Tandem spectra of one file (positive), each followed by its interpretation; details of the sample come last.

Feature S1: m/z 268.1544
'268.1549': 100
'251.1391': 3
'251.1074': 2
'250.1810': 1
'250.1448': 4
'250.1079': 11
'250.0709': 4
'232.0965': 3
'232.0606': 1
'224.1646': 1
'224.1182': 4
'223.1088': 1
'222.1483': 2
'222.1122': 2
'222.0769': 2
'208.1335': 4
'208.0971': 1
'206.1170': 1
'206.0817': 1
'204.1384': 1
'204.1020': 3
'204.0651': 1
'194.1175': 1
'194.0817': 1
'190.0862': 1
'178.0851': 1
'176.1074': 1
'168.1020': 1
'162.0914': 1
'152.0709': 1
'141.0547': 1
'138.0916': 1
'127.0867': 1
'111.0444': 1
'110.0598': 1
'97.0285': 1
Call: The ion is C14H22NO4+. RT 113 s.

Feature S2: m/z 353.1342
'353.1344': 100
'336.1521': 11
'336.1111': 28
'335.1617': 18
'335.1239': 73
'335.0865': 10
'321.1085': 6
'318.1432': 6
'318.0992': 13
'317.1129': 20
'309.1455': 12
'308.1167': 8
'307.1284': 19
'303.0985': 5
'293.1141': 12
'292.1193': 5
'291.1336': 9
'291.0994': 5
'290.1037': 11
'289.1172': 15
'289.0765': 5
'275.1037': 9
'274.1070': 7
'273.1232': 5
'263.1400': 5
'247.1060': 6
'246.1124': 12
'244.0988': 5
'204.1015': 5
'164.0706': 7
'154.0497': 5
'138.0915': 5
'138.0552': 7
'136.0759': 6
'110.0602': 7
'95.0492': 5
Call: Ion formula probably C16H21N2O7+. Confidence 0.60. RT 114 s.
Fragment ions: 353.1344: precursor; 335.1239: C16H19N2O6+ (H2O lost); 321.1085: C15H17N2O6+ (CH4O lost); 317.1129: C16H17N2O5+ (2 H2O lost); 309.1455: C15H21N2O5+ (CO2 lost); 307.1284: C15H19N2O5+ (CH2O2 lost); 303.0985: C15H15N2O5+ (CH6O2 lost); 293.1141: C14H17N2O5+ (C2H4O2 lost); 291.1336: C15H19N2O4+ (CH2O3 lost); 275.1037: C14H15N2O4+ (C2H6O3 lost); 274.1070: C15H16NO4+ (CH5NO3 lost); 273.1232: C15H17N2O3+ (CH4O4 lost); 263.1400: C14H19N2O3+ (C2H2O4 lost); 246.1124: C14H16NO3+; 204.1015: C12H14NO2+; 164.0706: C9H10NO2+; 154.0497: C7H8NO3+; 138.0915: C8H12NO+; 138.0552: C7H8NO2+; 136.0759: C8H10NO+; 110.0602: C6H8NO+; 95.0492: C6H7O+

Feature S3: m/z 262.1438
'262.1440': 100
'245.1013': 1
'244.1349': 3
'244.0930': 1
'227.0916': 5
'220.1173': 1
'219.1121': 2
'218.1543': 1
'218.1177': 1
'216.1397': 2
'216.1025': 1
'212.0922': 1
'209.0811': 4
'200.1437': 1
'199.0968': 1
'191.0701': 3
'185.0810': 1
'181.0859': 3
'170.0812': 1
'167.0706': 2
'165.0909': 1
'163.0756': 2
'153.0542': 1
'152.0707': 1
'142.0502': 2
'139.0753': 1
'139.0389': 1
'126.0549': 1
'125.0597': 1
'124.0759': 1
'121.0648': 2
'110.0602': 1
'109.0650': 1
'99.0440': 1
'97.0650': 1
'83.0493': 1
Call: Ion formula probably C15H20NO3+. Confidence 0.76. RT 114 s.
Fragment ions: 262.1440: precursor; 218.1543: C14H20NO+ (CO2 lost); 218.1177: C13H16NO2+ (C2H4O lost); 216.1025: C13H14NO2+ (C2H6O lost); 200.1437: C14H18N+ (CH2O3 lost); 191.0701: C11H11O3+ (C4H9N lost); 181.0859: C10H13O3+ (C5H7N lost); 170.0812: C8H12NO3+ (C7H8 lost); 167.0706: C9H11O3+ (C6H9N lost); 165.0909: C10H13O2+ (C5H7NO lost); 163.0756: C10H11O2+ (C5H9NO lost); 153.0542: C8H9O3+; 152.0707: C8H10NO2+; 142.0502: C6H8NO3+; 139.0753: C8H11O2+; 139.0389: C7H7O3+; 126.0549: C6H8NO2+; 125.0597: C7H9O2+; 124.0759: C7H10NO+; 121.0648: C8H9O+; 110.0602: C6H8NO+; 109.0650: C7H9O+; 99.0440: C5H7O2+; 97.0650: C6H9O+; 83.0493: C5H7O+

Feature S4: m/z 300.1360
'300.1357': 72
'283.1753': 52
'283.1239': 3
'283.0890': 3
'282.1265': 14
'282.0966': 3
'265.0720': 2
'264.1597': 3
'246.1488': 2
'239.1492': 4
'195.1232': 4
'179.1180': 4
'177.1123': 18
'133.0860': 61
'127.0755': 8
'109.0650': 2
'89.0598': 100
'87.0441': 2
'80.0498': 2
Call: Losses from the precursor: H2O to 282.1265. Fragments with one fitting formula: 127.0755 C7H11O2+, 89.0598 C4H9O2+. Commonly read as 89.0598 (polyethylene glycol unit), though other structures fit. RT 115 s.

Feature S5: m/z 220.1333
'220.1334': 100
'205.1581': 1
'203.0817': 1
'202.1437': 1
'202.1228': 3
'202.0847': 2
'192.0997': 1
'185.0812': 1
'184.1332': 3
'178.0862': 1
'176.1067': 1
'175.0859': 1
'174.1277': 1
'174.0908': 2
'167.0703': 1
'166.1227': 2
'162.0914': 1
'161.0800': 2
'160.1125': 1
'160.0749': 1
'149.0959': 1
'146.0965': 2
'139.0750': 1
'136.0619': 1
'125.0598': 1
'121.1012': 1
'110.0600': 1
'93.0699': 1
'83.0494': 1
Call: The ion is C13H18NO2+. Confidence 0.98. RT 116 s.
Fragment ions: 220.1334: precursor; 202.1228: C13H16NO+ (H2O lost); 178.0862: C10H12NO2+ (C3H6 lost); 176.1067: C11H14NO+ (C2H4O lost); 174.1277: C12H16N+ (CH2O2 lost); 174.0908: C11H12NO+ (C2H6O lost); 166.1227: C10H16NO+ (C3H2O lost); 162.0914: C10H12NO+ (C3H6O lost); 160.1125: C11H14N+ (C2H4O2 lost); 160.0749: C10H10NO+ (C3H8O lost); 149.0959: C10H13O+ (C3H5NO lost); 146.0965: C10H12N+ (C3H6O2 lost); 139.0750: C8H11O2+ (C5H7N lost); 125.0598: C7H9O2+ (C6H9N lost); 121.1012: C9H13+ (C4H5NO2 lost); 110.0600: C6H8NO+; 93.0699: C7H9+; 83.0494: C5H7O+

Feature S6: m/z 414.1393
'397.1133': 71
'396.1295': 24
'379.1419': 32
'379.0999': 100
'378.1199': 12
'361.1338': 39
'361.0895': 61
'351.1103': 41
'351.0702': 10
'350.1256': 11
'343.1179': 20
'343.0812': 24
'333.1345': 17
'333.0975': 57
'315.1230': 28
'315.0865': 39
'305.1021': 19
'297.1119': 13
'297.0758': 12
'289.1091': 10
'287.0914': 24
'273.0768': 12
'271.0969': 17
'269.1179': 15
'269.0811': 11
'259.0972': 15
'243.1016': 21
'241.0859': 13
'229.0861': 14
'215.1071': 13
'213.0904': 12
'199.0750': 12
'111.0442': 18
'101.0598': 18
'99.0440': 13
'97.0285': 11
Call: The ion is C18H24NO10+. Confidence 0.96. RT 119 s.
Fragment ions: 397.1133: C18H21O10+ (NH3 lost); 396.1295: C18H22NO9+ (H2O lost); 343.0812: C18H15O7+ (H9NO3 lost); 333.0975: C17H17O7+ (CH7NO3 lost); 315.0865: C17H15O6+ (CH9NO4 lost); 305.1021: C16H17O6+; 297.0758: C17H13O5+; 287.0914: C16H15O5+; 273.0768: C15H13O5+; 271.0969: C16H15O4+; 269.1179: C17H17O3+; 269.0811: C16H13O4+; 259.0972: C15H15O4+; 243.1016: C15H15O3+; 241.0859: C15H13O3+; 229.0861: C14H13O3+; 215.1071: C14H15O2+; 213.0904: C14H13O2+; 199.0750: C13H11O2+; 111.0442: C6H7O2+; 101.0598: C5H9O2+; 99.0440: C5H7O2+; 97.0285: C5H5O2+

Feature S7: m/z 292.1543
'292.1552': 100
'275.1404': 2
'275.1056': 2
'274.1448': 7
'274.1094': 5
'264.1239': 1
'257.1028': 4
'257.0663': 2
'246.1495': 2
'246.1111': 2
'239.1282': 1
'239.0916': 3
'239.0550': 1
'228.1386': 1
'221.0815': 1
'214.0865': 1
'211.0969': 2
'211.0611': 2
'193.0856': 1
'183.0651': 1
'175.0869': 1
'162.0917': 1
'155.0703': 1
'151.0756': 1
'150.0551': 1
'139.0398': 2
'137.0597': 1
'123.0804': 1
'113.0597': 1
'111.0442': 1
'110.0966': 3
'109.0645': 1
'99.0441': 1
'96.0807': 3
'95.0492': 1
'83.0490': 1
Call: Likely formula C16H21NO4 ([M+H]+, ion C16H22NO4+). Confidence 0.83. RT 121 s.
Fragment ions: 292.1552: precursor; 274.1448: C16H20NO3+ (H2O lost); 264.1239: C14H18NO4+ (C2H4 lost); 246.1495: C15H20NO2+ (CH2O2 lost); 239.1282: C13H19O4+ (C3H3N lost); 228.1386: C15H18NO+ (CH2O2 + H2O lost); 221.0815: C12H13O4+ (C4H9N lost); 214.0865: C13H12NO2+ (C3H10O2 lost); 211.0969: C11H15O4+ (C5H7N lost); 193.0856: C11H13O3+ (C5H9NO lost); 183.0651: C9H11O4+; 162.0917: C10H12NO+; 155.0703: C8H11O3+; 151.0756: C9H11O2+; 150.0551: C8H8NO2+; 139.0398: C7H7O3+; 137.0597: C8H9O2+; 123.0804: C8H11O+; 113.0597: C6H9O2+; 111.0442: C6H7O2+; 110.0966: C7H12N+; 109.0645: C7H9O+; 99.0441: C5H7O2+; 96.0807: C6H10N+; 95.0492: C6H7O+; 83.0490: C5H7O+

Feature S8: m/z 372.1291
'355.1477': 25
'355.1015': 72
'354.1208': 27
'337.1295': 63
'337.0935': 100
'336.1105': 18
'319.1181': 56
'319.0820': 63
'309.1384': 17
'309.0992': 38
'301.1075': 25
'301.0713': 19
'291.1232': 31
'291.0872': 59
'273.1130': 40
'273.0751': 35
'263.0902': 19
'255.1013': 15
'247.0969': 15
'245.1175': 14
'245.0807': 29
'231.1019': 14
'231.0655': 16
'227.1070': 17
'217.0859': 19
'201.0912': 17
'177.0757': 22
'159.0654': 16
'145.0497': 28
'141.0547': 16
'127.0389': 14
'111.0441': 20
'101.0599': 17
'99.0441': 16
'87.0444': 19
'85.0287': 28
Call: The ion is C16H22NO9+. Confidence 1.00. RT 123 s.
Fragment ions: 355.1015: C16H19O9+ (NH3 lost); 319.0820: C16H15O7+ (2 H2O + NH3 lost); 301.0713: C16H13O6+ (H9NO3 lost); 291.0872: C15H15O6+ (CH7NO3 lost); 273.0751: C15H13O5+ (CH9NO4 lost); 247.0969: C14H15O4+; 245.1175: C15H17O3+; 245.0807: C14H13O4+; 231.1019: C14H15O3+; 231.0655: C13H11O4+; 227.1070: C15H15O2+; 217.0859: C13H13O3+; 201.0912: C13H13O2+; 177.0757: C7H13O5+; 159.0654: C7H11O4+; 145.0497: C6H9O4+; 141.0547: C7H9O3+; 127.0389: C6H7O3+; 111.0441: C6H7O2+; 101.0599: C5H9O2+; 99.0441: C5H7O2+; 87.0444: C4H7O2+; 85.0287: C4H5O2+

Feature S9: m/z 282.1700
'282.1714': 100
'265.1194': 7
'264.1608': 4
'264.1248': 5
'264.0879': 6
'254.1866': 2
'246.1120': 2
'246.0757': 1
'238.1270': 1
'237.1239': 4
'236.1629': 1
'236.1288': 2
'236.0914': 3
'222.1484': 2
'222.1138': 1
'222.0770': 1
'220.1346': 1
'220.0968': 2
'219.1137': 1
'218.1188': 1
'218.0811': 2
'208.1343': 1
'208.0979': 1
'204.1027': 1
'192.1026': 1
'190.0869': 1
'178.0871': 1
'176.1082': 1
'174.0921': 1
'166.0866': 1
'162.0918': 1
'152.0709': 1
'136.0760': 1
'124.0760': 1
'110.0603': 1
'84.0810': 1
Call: Likely formula C15H23NO4 ([M+H]+, ion C15H24NO4+). RT 125 s.

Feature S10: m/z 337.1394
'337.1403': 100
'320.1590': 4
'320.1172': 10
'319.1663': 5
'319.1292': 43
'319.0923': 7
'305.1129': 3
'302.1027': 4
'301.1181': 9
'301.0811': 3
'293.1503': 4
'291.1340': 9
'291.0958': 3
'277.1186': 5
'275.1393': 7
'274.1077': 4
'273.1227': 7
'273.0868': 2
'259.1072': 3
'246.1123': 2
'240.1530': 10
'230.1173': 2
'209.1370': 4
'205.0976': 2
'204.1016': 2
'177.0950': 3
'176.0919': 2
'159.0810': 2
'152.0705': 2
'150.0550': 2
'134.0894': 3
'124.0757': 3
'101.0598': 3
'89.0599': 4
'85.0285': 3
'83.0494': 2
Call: Likely formula C16H20N2O6 ([M+H]+, ion C16H21N2O6+). Confidence 0.70. RT 126 s.
Fragment ions: 337.1403: precursor; 319.1292: C16H19N2O5+ (H2O lost); 305.1129: C15H17N2O5+ (CH4O lost); 302.1027: C16H16NO5+ (H2O + NH3 lost); 301.1181: C16H17N2O4+ (2 H2O lost); 293.1503: C15H21N2O4+ (CO2 lost); 291.1340: C15H19N2O4+ (CH2O2 lost); 277.1186: C14H17N2O4+ (C2H4O2 lost); 275.1393: C15H19N2O3+ (CH2O3 lost); 274.1077: C15H16NO4+ (CH5NO2 lost); 273.1227: C15H17N2O3+ (CH2O2 + H2O lost); 273.0868: C14H13N2O4+ (C2H8O2 lost); 259.1072: C14H15N2O3+ (C2H6O3 lost); 246.1123: C14H16NO3+ (C2H5NO3 lost); 230.1173: C14H16NO2+; 205.0976: C11H13N2O2+; 204.1016: C12H14NO2+; 176.0919: C7H14NO4+; 159.0810: C11H11O+; 152.0705: C8H10NO2+; 150.0550: C8H8NO2+; 124.0757: C7H10NO+; 101.0598: C5H9O2+; 89.0599: C4H9O2+; 85.0285: C4H5O2+; 83.0494: C5H7O+

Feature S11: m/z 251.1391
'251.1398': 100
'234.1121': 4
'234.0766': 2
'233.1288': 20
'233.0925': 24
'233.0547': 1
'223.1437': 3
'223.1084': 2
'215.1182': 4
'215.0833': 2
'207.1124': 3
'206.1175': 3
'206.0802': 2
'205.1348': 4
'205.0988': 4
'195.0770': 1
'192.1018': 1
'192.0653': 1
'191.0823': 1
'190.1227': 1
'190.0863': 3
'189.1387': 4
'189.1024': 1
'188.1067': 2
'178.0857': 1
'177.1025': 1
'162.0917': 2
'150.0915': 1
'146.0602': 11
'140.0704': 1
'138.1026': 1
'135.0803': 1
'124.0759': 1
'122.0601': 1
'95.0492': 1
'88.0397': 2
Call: Likely formula C13H18N2O3 ([M+H]+, ion C13H19N2O3+). Confidence 0.80. RT 128 s.
Fragment ions: 251.1398: precursor; 234.1121: C13H16NO3+ (NH3 lost); 233.1288: C13H17N2O2+ (H2O lost); 223.1437: C12H19N2O2+ (CO lost); 223.1084: C11H15N2O3+ (C2H4 lost); 215.1182: C13H15N2O+ (2 H2O lost); 207.1124: C11H15N2O2+ (C2H4O lost); 206.1175: C12H16NO2+ (CH3NO lost); 195.0770: C9H11N2O3+ (C4H8 lost); 192.1018: C11H14NO2+ (C2H5NO lost); 192.0653: C10H10NO3+ (C3H9N lost); 191.0823: C10H11N2O2+ (C3H8O lost); 190.1227: C12H16NO+ (CH3NO2 lost); 190.0863: C11H12NO2+ (C2H7NO lost); 189.1387: C12H17N2+ (CH2O3 lost); 189.1024: C11H13N2O+ (C2H6O2 lost); 188.1067: C12H14NO+ (CH5NO2 lost); 178.0857: C10H12NO2+ (C3H7NO lost); 177.1025: C10H13N2O+ (C3H6O2 lost); 162.0917: C10H12NO+ (C3H7NO2 lost); 150.0915: C9H12NO+; 146.0602: C9H8NO+; 140.0704: C7H10NO2+; 135.0803: C9H11O+; 124.0759: C7H10NO+; 122.0601: C7H8NO+; 95.0492: C6H7O+; 88.0397: C3H6NO2+

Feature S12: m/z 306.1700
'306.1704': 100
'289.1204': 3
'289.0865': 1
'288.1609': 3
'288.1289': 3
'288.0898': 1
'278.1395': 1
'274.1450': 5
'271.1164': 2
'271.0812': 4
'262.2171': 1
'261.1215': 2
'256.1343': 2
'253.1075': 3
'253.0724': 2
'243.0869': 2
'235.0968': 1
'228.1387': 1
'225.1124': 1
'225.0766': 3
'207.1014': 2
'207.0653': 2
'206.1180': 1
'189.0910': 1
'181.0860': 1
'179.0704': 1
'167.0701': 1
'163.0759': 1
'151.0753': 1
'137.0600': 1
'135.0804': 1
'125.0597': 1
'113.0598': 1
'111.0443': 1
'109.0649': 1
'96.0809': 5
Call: Likely formula C17H23NO4 ([M+H]+, ion C17H24NO4+). Confidence 0.87. RT 130 s.
Fragment ions: 306.1704: precursor; 278.1395: C15H20NO4+ (C2H4 lost); 274.1450: C16H20NO3+ (CH4O lost); 256.1343: C16H18NO2+ (CH6O2 lost); 235.0968: C13H15O4+ (C4H9N lost); 228.1387: C15H18NO+ (C2H6O3 lost); 225.1124: C12H17O4+ (C5H7N lost); 207.1014: C12H15O3+ (C5H9NO lost); 207.0653: C11H11O4+ (C6H13N lost); 206.1180: C12H16NO2+; 189.0910: C12H13O2+; 181.0860: C10H13O3+; 179.0704: C10H11O3+; 167.0701: C9H11O3+; 163.0759: C10H11O2+; 151.0753: C9H11O2+; 137.0600: C8H9O2+; 135.0804: C9H11O+; 125.0597: C7H9O2+; 113.0598: C6H9O2+; 111.0443: C6H7O2+; 109.0649: C7H9O+; 96.0809: C6H10N+
Possible structures for C17H23NO4 [M+H]+ (probability): COC1CC=C2CCN3CCCC4(O)COC(=O)C=C4C23C1: 18%; not listed: 82%

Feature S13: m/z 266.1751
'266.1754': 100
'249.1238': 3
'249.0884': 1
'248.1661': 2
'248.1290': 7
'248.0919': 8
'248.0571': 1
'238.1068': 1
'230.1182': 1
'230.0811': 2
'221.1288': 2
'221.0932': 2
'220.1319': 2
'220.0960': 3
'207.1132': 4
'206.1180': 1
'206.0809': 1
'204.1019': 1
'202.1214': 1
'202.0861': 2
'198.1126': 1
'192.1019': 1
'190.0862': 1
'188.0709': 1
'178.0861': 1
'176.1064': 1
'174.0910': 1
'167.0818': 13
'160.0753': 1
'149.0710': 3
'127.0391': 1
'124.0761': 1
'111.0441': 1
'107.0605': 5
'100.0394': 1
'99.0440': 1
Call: Ion formula probably C15H24NO3+. A better scan would help confirm this. RT 137 s.

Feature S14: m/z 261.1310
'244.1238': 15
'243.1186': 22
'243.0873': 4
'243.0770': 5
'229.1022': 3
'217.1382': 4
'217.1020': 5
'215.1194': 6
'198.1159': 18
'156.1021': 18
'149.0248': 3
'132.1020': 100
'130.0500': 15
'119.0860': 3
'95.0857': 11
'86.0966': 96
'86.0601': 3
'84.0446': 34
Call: Fragments with one fitting formula: 156.1021 C8H14NO2+, 132.1020 C6H14NO2+, 95.0857 C7H11+, 86.0966 C5H12N+, 84.0446 C4H6NO+. Commonly read as 86.0966 (leucine or isoleucine immonium), 84.0446 (glutamate or glutamine fragment), though other structures fit. RT 137 s.

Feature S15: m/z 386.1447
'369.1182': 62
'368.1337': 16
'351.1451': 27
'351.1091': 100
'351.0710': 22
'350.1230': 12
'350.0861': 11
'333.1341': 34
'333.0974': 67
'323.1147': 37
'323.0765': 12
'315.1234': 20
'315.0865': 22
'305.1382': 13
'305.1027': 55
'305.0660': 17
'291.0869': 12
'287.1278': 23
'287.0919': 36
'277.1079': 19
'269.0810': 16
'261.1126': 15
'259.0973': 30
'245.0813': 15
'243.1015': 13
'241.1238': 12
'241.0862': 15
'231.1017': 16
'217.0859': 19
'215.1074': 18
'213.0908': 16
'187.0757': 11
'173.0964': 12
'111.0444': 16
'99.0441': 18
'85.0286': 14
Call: Likely formula C17H20O9 ([M+NH4]+, ion C17H24NO9+). Confidence 0.97. RT 139 s.
Fragment ions: 369.1182: C17H21O9+ (NH3 lost); 368.1337: C17H22NO8+ (H2O lost); 350.1230: C17H20NO7+ (2 H2O lost); 333.0974: C17H17O7+ (2 H2O + NH3 lost); 323.0765: C15H15O8+ (C2H9NO lost); 315.0865: C17H15O6+ (H9NO3 lost); 305.1027: C16H17O6+ (CH7NO3 lost); 305.0660: C15H13O7+ (C2H11NO2 lost); 291.0869: C15H15O6+ (C2H9NO3 lost); 287.0919: C16H15O5+ (CH9NO4 lost); 277.1079: C15H17O5+; 269.0810: C16H13O4+; 261.1126: C15H17O4+; 259.0973: C15H15O4+; 245.0813: C14H13O4+; 243.1015: C15H15O3+; 241.0862: C15H13O3+; 231.1017: C14H15O3+; 217.0859: C13H13O3+; 215.1074: C14H15O2+; 213.0908: C14H13O2+; 187.0757: C12H11O2+; 173.0964: C12H13O+; 111.0444: C6H7O2+; 99.0441: C5H7O2+; 85.0286: C4H5O2+

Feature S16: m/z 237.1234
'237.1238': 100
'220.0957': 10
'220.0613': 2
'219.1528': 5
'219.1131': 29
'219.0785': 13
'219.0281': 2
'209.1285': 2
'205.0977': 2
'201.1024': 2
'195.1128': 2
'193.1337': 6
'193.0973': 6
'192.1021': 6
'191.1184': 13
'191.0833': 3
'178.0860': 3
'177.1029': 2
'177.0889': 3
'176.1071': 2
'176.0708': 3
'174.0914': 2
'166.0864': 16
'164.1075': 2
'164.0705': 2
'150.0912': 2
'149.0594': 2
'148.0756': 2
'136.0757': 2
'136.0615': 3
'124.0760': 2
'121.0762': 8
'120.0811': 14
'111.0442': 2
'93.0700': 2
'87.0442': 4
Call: [M+H]+ of C12H16N2O3; a weak lead is Ala-phe, CC(N)C(=O)NC(Cc1ccccc1)C(=O)O or something close to it. Confidence 0.54. RT 141 s.
Fragment ions: 237.1238: precursor; 219.1131: C12H15N2O2+ (H2O lost); 209.1285: C11H17N2O2+ (CO lost); 205.0977: C11H13N2O2+ (CH4O lost); 201.1024: C12H13N2O+ (2 H2O lost); 195.1128: C10H15N2O2+ (C2H2O lost); 193.1337: C11H17N2O+ (CO2 lost); 193.0973: C10H13N2O2+ (C2H4O lost); 192.1021: C11H14NO2+ (CH3NO lost); 191.1184: C11H15N2O+ (CH2O2 lost); 178.0860: C10H12NO2+ (C2H5NO lost); 177.1029: C10H13N2O+ (C2H4O2 lost); 176.1071: C11H14NO+ (CH3NO2 lost); 176.0708: C10H10NO2+ (C2H7NO lost); 174.0914: C11H12NO+ (CH5NO2 lost); 166.0864: C9H12NO2+ (C3H5NO lost); 164.1075: C10H14NO+ (C2H3NO2 lost); 164.0705: C9H10NO2+ (C3H7NO lost); 150.0912: C9H12NO+ (C3H5NO2 lost); 149.0594: C9H9O2+ (C3H8N2O lost); 148.0756: C9H10NO+ (C3H7NO2 lost); 136.0757: C8H10NO+; 124.0760: C7H10NO+; 121.0762: C7H9N2+; 120.0811: C8H10N+; 111.0442: C6H7O2+; 93.0700: C7H9+; 87.0442: C4H7O2+

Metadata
Source given for the study: Ocean Environmental Samples
Instrument: Q Exactive
Method: Q Exactive LC-MS
Dataset: 220420 PlumesBlooms EnvMetabOrbi
Keywords: Ocean
Repository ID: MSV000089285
